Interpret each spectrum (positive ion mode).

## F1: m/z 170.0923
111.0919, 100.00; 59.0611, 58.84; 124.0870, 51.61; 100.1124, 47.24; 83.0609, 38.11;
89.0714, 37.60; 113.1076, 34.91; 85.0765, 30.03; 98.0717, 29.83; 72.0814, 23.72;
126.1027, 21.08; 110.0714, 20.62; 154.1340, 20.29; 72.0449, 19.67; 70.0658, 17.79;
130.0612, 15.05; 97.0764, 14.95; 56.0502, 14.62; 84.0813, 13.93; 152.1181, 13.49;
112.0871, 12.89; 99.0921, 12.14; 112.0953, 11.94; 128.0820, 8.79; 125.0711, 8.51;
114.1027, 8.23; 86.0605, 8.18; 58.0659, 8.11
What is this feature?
Ion C7H12N3O2+, likely [M+H]+ of C7H11N3O2; structure open. Confidence 0.78. RT = 7.4 min.
Ranked candidates: 1-Methyl-L-histidine, Cn1cnc(CC(N)C(=O)O)c1 as [M+H]+, p=0.06; 3-methylhistidine, C[n+]1c[nH]cc1CC(N)C(=O)O as [M+H]+, p=0.06; 2-(1H-imidazol-5-ylmethylamino)propanoic acid, CC(NCc1cnc[nH]1)C(=O)O as [M+H]+, p=0.04; not listed, p=0.84
Peaks: 56.0502 C3H6N+; 58.0659 C3H8N+; 59.0611 C2H7N2+; 70.0658 C4H8N+; 72.0449 C3H6NO+ (C4H6N2O lost); 72.0814 C4H10N+ (C3H2N2O2 lost); 83.0609 C4H7N2+ (C3H5NO2 lost); 84.0813 C5H10N+ (C2H2N2O2 lost); 85.0765 C4H9N2+ (C3H3NO2 lost); 86.0605 C4H8NO+ (C3H4N2O lost); 89.0714 C3H9N2O+ (C4H3NO lost); 97.0764 C5H9N2+ (C2H3NO2 lost); 98.0717 C4H8N3+ (C3H4O2 lost); 99.0921 C5H11N2+ (C2HNO2 lost); 110.0714 C5H8N3+ (C2H4O2 lost); 111.0919 C6H11N2+ (CHNO2 lost); 112.0871 C5H10N3+ (C2H2O2 lost); 114.1027 C5H12N3+ (C2O2 lost); 124.0870 C6H10N3+ (CH2O2 lost); 125.0711 C6H9N2O+ (CH3NO lost); 126.1027 C6H12N3+ (CO2 lost); 128.0820 C5H10N3O+ (C2H2O lost); 130.0612 C4H8N3O2+ (C3H4 lost)

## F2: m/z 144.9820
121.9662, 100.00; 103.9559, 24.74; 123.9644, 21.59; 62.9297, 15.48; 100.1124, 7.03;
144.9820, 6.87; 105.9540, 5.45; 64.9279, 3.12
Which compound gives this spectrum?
Reads as inorganic or metal-containing ion. Confidence 0.80. RT = 7.3 min

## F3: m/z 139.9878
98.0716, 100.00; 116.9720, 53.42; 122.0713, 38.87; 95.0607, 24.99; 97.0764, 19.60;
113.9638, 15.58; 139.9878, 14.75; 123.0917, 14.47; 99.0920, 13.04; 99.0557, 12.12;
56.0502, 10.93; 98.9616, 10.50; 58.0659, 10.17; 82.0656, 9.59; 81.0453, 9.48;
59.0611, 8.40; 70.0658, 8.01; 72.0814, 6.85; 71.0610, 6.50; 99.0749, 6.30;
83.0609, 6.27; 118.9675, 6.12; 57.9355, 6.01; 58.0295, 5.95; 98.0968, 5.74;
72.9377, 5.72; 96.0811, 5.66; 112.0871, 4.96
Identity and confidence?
Reads as inorganic or metal-containing ion. This scan alone may not settle the call. Confidence 0.78. RT = 7.4 min

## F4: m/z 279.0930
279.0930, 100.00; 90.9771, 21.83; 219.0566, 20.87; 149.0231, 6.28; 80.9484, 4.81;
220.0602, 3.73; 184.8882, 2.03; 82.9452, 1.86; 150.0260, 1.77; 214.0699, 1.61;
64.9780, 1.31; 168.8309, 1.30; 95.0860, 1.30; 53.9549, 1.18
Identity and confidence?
Ion formula C18H16OP+; adduct and structure open. This scan alone may not settle the call. RT = 7.2 min

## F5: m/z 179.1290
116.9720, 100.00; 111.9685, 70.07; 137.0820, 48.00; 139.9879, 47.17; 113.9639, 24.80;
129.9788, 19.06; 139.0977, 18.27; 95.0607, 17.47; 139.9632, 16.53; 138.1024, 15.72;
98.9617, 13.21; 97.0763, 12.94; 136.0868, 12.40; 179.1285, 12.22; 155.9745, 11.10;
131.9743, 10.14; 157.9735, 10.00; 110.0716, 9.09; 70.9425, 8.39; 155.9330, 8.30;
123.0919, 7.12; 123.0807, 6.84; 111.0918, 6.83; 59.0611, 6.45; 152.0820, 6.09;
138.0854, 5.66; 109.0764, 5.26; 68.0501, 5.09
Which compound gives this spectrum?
Best ion formula, uncertain: C9H15N4+. Some main peaks are unassigned, so the spectrum may be mixed. RT = 7.2 min

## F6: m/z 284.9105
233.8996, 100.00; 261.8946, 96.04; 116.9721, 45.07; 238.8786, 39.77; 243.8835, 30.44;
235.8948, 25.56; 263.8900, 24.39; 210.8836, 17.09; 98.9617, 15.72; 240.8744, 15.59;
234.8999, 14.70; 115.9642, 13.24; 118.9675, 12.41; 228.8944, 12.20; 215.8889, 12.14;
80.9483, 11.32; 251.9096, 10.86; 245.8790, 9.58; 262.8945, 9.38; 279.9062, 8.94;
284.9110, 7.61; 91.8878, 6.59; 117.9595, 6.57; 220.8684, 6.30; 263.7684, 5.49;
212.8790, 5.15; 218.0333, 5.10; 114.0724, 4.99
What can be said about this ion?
Reads as inorganic or metal-containing ion. Confidence 0.80. RT = 7.3 min

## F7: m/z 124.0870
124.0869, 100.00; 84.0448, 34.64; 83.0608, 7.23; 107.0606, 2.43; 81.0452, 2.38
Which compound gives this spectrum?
Ion C6H10N3+, likely [M+H]+ of C6H9N3; structure open. RT = 7.2 min

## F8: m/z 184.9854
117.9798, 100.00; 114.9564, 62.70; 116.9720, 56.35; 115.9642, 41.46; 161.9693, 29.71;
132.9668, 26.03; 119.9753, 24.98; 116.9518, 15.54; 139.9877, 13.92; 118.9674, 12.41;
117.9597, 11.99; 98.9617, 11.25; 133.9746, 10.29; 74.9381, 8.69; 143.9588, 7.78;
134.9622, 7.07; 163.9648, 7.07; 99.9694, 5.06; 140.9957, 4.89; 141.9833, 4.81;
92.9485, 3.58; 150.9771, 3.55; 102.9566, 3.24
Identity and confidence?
Reads as inorganic or metal-containing ion. Confidence 0.80. RT = 7.2 min

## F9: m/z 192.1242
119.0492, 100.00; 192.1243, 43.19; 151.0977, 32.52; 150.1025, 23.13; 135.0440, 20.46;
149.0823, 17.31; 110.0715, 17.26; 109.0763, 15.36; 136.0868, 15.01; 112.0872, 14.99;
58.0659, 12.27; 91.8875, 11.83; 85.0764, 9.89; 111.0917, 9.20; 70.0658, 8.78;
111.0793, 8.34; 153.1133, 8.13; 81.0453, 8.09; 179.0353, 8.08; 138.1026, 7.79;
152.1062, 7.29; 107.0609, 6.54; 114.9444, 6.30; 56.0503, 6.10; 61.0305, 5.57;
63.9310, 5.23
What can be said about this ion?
Best ion formula, uncertain: C9H14N5+. This scan alone may not settle the call. Confidence 0.86. RT = 7.2 min.
Peaks: 56.0503 C3H6N+; 58.0659 C3H8N+; 70.0658 C4H8N+; 81.0453 C4H5N2+; 85.0764 C4H9N2+; 107.0609 C6H7N2+ (C3H7N3 lost); 109.0763 C6H9N2+ (C3H5N3 lost); 110.0715 C5H8N3+ (C4H6N2 lost); 111.0917 C6H11N2+ (C3H3N3 lost); 112.0872 C5H10N3+ (C4H4N2 lost); 136.0868 C7H10N3+ (C2H4N2 lost); 138.1026 C7H12N3+ (C2H2N2 lost); 149.0823 C7H9N4+ (C2H5N lost); 150.1025 C8H12N3+ (CH2N2 lost); 151.0977 C7H11N4+ (C2H3N lost); 153.1133 C7H13N4+ (C2HN lost); 192.1243 precursor

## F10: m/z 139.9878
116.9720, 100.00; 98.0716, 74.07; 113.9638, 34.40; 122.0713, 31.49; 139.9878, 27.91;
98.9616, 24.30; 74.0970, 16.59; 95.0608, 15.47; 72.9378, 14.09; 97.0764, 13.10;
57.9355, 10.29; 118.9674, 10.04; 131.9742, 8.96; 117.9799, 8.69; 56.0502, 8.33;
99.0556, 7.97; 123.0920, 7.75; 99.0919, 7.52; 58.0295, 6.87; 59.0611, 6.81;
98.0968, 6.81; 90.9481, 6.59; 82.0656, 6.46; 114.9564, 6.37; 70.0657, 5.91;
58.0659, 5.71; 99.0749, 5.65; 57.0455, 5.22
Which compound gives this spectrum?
Reads as inorganic or metal-containing ion. This scan alone may not settle the call. Confidence 0.78. RT = 7.2 min

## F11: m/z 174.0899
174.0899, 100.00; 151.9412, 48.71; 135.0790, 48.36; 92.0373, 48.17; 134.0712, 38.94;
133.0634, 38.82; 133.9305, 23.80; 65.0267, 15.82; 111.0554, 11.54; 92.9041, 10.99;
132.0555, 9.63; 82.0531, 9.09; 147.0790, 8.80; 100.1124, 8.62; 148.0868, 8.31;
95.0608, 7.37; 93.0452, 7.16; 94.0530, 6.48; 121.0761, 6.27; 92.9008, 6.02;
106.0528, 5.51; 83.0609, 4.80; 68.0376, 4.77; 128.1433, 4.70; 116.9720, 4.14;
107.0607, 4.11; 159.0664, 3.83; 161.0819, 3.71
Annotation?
Precursor loses HCN to 147.0790. By mass alone: 159.0664 C8H7N4+, 134.0712 C7H8N3+, 132.0555 C7H6N3+, 107.0607 C6H7N2+, 95.0608 C5H7N2+. No confident formula. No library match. RT = 7.3 min

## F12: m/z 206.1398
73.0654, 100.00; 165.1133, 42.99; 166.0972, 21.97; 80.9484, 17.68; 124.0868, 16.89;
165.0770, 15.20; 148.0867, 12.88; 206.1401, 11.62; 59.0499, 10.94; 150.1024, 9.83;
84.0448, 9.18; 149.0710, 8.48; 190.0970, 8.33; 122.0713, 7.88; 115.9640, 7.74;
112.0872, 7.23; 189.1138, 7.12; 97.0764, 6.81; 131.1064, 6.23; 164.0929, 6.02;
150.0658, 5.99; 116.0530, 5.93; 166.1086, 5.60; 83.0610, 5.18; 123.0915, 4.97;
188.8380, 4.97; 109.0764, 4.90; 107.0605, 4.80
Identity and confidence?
Best ion formula, uncertain: C10H16N5+. This scan alone may not settle the call. Some main peaks are unassigned, so the spectrum may be mixed. RT = 7.3 min

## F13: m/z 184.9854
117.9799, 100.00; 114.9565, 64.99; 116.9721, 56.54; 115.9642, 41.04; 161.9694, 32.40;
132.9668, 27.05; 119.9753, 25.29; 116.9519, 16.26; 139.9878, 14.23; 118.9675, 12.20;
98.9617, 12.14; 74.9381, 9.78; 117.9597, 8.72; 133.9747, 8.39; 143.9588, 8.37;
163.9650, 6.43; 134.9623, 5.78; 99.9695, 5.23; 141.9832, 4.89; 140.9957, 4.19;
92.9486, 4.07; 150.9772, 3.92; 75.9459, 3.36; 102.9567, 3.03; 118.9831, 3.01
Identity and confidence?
Reads as inorganic or metal-containing ion. Confidence 0.80. RT = 7.4 min

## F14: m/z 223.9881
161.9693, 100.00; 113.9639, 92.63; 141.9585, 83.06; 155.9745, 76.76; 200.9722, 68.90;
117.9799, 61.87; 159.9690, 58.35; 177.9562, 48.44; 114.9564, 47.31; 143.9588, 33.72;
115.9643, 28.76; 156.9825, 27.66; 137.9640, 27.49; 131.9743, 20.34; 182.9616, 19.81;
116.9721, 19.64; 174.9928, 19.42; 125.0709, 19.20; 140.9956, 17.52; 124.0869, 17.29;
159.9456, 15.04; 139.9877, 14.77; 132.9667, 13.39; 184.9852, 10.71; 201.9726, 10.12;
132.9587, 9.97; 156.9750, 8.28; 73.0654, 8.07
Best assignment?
Reads as inorganic or metal-containing ion. Confidence 0.80. RT = 7.2 min

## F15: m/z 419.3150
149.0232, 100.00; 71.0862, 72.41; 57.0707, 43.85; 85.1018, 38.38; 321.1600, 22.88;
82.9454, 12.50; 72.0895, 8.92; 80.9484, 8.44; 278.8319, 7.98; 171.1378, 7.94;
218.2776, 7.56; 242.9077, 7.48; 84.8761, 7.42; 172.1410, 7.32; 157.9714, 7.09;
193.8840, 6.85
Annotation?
By mass alone: 85.1018 C6H13+, 71.0862 C5H11+. No confident formula. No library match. RT = 7.3 min

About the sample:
Sample origin: Homo sapiens
Mass spectrometer: Q Exactive
Material: blood plasma
Study: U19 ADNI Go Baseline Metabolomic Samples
Tags: plasma
Accession: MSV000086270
